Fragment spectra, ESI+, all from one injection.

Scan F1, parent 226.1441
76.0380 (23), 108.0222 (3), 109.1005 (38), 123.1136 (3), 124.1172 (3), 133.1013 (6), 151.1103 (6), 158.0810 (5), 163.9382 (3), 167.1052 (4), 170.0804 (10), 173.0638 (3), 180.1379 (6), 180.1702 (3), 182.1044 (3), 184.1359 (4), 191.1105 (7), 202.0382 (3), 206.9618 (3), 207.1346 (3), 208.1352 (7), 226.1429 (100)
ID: Losses from the precursor: CH2O2 to 180.1379, C4H8 to 170.0804, C5H8 to 158.0810. Peaks explained: 170.0804 C8H12NO3+, 109.1005 C8H13+. C12H20NO3+; most likely C12H19NO3 as [M+H]+. No structure assigned. Class: Carboxylic acids and derivatives. (p = 0.81). RT 3.8 min.

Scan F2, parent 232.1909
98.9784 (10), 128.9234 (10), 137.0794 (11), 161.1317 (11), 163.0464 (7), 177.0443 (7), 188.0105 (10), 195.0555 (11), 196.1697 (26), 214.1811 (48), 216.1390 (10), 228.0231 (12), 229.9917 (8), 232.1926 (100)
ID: Losses from the precursor: H2O to 214.1811, 2 H2O to 196.1697. Peaks explained: 214.1811 C12H24NO2+, 196.1697 C12H22NO+, 161.1317 C12H17+. Ion formula probably C12H26NO3+. RT 4.0 min.

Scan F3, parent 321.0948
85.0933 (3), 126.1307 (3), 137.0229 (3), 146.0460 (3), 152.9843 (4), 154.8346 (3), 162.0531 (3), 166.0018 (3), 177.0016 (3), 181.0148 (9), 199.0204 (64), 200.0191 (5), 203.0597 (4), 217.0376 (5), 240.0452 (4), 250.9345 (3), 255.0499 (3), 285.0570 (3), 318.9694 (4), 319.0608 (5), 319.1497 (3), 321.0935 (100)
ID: Peaks explained: 199.0204 C6H8NaO6+, 181.0148 C8H5O5+, 177.0016 C3H6NaO7+, 137.0229 C7H5O3+. C14H18NaO7+; most likely C14H18O7 as [M+Na]+. No structure assigned. Class: Organooxygen compounds. (p = 0.78). RT 4.3 min.
Chance of each structure for C14H18O7 [M+Na]+: 2-Phenylethanol glucuronide, O=C(O)C1OC(OCCc2ccccc2)C(O)C(O)C1O: 0.18 | Cc1ccc(OC2OC(C(=O)O)C(O)C(O)C2O)cc1C: 0.14 | 4-ethylphenol glucuronide, CCc1ccc(OC2OC(C(=O)O)C(O)C(O)C2O)cc1: 0.07 | 3,4,5-trihydroxy-6-(1-phenylethoxy)oxane-2-carboxylic acid, CC(OC1OC(C(=O)O)C(O)C(O)C1O)c1ccccc1: 0.04 | not listed: 0.57

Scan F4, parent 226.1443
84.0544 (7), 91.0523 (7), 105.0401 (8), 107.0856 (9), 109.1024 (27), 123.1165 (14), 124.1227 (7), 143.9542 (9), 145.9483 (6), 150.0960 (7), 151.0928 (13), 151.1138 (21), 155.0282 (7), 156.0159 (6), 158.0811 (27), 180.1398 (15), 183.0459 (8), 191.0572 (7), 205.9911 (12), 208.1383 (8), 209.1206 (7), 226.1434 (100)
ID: Losses from the precursor: CH2O2 to 180.1398, C5H8 to 158.0811. Ion formula C12H20NO3+; adduct and structure open. RT 3.9 min.

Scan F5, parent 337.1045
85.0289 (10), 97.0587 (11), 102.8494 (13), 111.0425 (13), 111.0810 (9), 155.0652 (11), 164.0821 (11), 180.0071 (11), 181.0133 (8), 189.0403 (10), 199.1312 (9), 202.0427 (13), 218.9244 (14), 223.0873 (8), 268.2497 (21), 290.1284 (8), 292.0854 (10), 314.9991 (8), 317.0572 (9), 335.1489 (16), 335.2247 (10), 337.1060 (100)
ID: Ion formula probably C18H18NaO5+. A better scan would help confirm this. RT 4.1 min.

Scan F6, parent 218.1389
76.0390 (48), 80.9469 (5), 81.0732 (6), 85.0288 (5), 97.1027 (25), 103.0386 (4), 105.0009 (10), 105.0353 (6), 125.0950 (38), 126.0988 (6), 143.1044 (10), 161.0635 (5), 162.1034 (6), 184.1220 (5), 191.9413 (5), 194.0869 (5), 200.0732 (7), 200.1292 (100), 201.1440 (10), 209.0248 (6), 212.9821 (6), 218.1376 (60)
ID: Losses from the precursor: H2O to 200.1292. Ion formula probably C10H20NO4+. The call may need more than this one scan. (p = 0.55). RT 4.1 min.

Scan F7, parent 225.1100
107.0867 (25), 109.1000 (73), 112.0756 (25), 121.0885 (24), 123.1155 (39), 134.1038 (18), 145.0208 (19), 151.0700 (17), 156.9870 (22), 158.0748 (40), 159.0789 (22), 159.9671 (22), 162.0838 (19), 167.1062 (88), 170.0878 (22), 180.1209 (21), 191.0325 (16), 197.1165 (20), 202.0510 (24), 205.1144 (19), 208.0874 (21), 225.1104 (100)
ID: Losses from the precursor: CO to 197.1165. Assigned ions: 197.1165 C9H18NaO3+, 167.1062 C10H15O2+, 107.0867 C8H11+. Ion formula probably C10H18NaO4+. RT 3.8 min.

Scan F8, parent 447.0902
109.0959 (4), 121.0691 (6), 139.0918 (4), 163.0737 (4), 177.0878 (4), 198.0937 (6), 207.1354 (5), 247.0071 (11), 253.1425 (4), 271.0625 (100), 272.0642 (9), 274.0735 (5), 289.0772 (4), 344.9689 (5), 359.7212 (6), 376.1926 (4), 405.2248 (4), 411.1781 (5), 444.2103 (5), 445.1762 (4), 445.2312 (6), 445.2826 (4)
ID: C21H19O11+; most likely C21H18O11 as [M+H]+. No structure assigned. A better scan would help confirm this. (p = 0.83). RT 4.2 min.
Chance of each structure for C21H18O11 [M+H]+: O=C(O)C1OC(Oc2cc(O)c3c(=O)c(-c4ccc(O)cc4)coc3c2)C(O)C(O)C1O: 0.15 | not listed: 0.85

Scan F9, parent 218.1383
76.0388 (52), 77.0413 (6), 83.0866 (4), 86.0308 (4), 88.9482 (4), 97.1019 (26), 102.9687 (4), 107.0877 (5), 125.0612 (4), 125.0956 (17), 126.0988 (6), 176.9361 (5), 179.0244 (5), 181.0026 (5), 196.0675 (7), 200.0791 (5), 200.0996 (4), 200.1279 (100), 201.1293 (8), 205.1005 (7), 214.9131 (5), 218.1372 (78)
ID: Losses from the precursor: H2O to 200.1279. Candidate ion formulas, none certain: C10H20NO4+ (45% of fragment height). The first would be C10H19NO4 as [M+H]+. If C10H20NO4+: fragments: 200.1279 C10H18NO3+, 97.1019 C7H13+, 76.0388 C2H6NO2+. RT 4.2 min.

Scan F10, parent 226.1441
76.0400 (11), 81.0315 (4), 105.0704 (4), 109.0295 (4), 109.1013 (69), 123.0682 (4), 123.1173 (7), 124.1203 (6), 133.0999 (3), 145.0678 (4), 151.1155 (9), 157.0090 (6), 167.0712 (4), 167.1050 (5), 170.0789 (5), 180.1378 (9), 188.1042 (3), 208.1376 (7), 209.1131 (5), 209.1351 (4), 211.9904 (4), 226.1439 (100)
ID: Losses from the precursor: CH2O2 to 180.1378. C12H20NO3+; most likely C12H19NO3 as [M+H]+. No structure assigned. (p = 0.78). RT 3.8 min.

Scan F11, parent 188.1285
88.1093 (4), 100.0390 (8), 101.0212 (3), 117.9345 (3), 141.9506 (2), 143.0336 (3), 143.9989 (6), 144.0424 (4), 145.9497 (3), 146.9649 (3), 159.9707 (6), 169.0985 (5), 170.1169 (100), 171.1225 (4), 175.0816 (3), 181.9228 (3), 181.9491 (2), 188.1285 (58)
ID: Losses from the precursor: H2O to 170.1169. C9H18NO3+; most likely C9H17NO3 as [M+H]+. No structure assigned. Class: Fatty Acyls. A better scan would help confirm this. (p = 0.92). RT 4.0 min.
Chance of each structure for C9H17NO3 [M+H]+: 9-amino-9-oxononanoic acid, NC(=O)CCCCCCCC(=O)O: 0.28 | 3-(2-amino-2-oxoethyl)-5-methylhexanoic acid, CC(C)CC(CC(N)=O)CC(=O)O: 0.05 | not listed: 0.67

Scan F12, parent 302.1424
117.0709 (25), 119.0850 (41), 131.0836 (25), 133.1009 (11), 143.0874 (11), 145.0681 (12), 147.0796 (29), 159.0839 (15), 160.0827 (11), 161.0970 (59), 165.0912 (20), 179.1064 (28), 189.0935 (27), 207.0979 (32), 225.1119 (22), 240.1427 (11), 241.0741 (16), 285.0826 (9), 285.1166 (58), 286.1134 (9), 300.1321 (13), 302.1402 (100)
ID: Losses from the precursor: NH3 to 285.1166. Main product ions: 285.1166 C14H21O4S+, 161.0970 C11H13O+, 119.0850 C9H11+. C14H24NO4S+; most likely C14H23NO4S as [M+H]+. No structure assigned. (p = 0.77). RT 4.1 min.

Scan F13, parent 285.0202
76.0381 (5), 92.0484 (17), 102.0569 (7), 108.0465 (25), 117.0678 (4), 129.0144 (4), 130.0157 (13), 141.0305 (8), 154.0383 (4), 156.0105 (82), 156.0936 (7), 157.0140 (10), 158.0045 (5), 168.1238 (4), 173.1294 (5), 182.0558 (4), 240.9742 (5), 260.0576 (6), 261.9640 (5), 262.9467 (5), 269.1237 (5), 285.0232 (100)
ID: Tentatively Sulfaclozine, Nc1ccc(S(=O)(=O)Nc2cncc(Cl)n2)cc1 (C10H9ClN4O2S, [M+H]+). Class: Benzene and substituted derivatives. (p = 0.56). RT 3.9 min.
Chance of each structure for C10H9ClN4O2S [M+H]+: Sulfaclozine, Nc1ccc(S(=O)(=O)Nc2cncc(Cl)n2)cc1: 0.56 | Sulfachloropyridazine, Nc1ccc(S(=O)(=O)Nc2ccc(Cl)nn2)cc1: 0.35 | sulfachlorpyrazine, Nc1ccc(S(=O)(=O)Nc2cnc(Cl)cn2)cc1: 0.03 | not listed: 0.06

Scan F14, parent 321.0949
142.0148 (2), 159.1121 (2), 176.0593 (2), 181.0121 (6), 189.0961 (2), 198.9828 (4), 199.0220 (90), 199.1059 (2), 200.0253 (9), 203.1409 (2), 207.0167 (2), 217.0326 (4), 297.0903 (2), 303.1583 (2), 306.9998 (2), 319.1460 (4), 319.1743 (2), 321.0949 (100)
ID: C14H18NaO7+; most likely C14H18O7 as [M+Na]+. No structure assigned. Class: Organooxygen compounds. (p = 0.80). RT 4.3 min.
Chance of each structure for C14H18O7 [M+Na]+: 2-Phenylethanol glucuronide, O=C(O)C1OC(OCCc2ccccc2)C(O)C(O)C1O: 0.13 | Cc1ccc(OC2OC(C(=O)O)C(O)C(O)C2O)cc1C: 0.08 | 3,4,5-trihydroxy-6-(1-phenylethoxy)oxane-2-carboxylic acid, CC(OC1OC(C(=O)O)C(O)C(O)C1O)c1ccccc1: 0.05 | 4-ethylphenol glucuronide, CCc1ccc(OC2OC(C(=O)O)C(O)C(O)C2O)cc1: 0.05 | not listed: 0.69

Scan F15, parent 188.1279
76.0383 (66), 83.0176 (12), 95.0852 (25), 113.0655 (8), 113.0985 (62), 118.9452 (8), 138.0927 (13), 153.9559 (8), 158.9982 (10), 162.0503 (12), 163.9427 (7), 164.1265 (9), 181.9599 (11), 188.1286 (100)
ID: Ion formula probably C9H18NO3+. A better scan would help confirm this. RT 4.2 min.

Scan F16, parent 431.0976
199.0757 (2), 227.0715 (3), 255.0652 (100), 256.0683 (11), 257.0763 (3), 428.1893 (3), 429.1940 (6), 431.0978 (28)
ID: Losses from the precursor: C6H8O6 to 255.0652. C21H19O10+; most likely C21H18O10 as [M+H]+. No structure assigned. Class: Isoflavonoids. (p = 0.84). RT 3.8 min.
Chance of each structure for C21H18O10 [M+H]+: daidzein-7-o-glucuronide, O=C(O)C1OC(Oc2ccc3c(=O)c(-c4ccc(O)cc4)coc3c2)C(O)C(O)C1O: 0.49 | Daidzein 4'-O-glucuronide, O=C(O)C1OC(Oc2ccc(-c3coc4cc(O)ccc4c3=O)cc2)C(O)C(O)C1O: 0.06 | not listed: 0.45

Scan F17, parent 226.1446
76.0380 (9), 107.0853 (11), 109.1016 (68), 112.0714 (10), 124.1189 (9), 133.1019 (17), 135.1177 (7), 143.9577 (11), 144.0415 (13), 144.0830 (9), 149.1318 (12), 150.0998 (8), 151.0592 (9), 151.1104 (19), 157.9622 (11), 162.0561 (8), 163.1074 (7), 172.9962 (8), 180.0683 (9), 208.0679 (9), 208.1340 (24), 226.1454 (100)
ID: Losses from the precursor: H2O to 208.1340. Ion formula C12H20NO3+; adduct and structure open. RT 3.9 min.

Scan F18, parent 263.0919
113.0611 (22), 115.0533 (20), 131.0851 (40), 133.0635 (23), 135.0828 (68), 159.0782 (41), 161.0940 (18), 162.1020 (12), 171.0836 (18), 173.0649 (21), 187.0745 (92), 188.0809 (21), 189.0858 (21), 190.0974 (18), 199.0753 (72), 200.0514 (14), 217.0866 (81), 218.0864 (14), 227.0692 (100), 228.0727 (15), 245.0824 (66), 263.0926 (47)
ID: Losses from the precursor: H2O to 245.0824, CH2O2 to 217.0866, CH2O2 + H2O to 199.0753. Ion formula C14H15O5+; adduct and structure open. A better scan would help confirm this. (p = 0.94). RT 4.3 min.

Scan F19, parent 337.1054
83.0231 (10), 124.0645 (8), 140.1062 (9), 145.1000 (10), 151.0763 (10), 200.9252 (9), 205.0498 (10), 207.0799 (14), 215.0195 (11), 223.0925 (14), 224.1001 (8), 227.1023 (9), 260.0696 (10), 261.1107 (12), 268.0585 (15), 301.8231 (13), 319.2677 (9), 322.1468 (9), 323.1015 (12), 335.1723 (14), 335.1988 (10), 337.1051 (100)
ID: Ion formula probably C18H18NaO5+. A better scan would help confirm this. RT 4.1 min.

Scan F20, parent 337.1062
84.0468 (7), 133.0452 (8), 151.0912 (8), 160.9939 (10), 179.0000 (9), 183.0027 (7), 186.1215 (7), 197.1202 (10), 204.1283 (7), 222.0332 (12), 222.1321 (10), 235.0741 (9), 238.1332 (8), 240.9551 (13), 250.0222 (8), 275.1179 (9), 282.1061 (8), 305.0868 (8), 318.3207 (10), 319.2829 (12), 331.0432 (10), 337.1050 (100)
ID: Ion formula probably C18H18NaO5+. A better scan would help confirm this. RT 4.1 min.

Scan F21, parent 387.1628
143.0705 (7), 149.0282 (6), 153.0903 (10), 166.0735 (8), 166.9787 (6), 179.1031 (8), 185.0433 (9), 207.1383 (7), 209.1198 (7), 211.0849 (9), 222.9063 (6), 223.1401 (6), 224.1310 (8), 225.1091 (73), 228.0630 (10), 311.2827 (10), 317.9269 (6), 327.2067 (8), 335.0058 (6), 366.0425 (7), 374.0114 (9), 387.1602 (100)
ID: Losses from the precursor: C6H10O5 to 225.1091. Ion formula probably C16H28NaO9+. (p = 0.57). RT 4.2 min.

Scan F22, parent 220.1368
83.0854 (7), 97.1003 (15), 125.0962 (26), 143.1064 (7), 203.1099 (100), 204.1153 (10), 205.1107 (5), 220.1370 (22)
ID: Losses from the precursor: NH3 to 203.1099. Ion formula probably C10H22NO2S+. The call may need more than this one scan. (p = 0.76). RT 4.4 min.

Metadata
Organism or sample type: Mus musculus
Acquired on: Bruker impact HD (Q-TOF)
Material: urine
Time: embryonic day 17.5
Project: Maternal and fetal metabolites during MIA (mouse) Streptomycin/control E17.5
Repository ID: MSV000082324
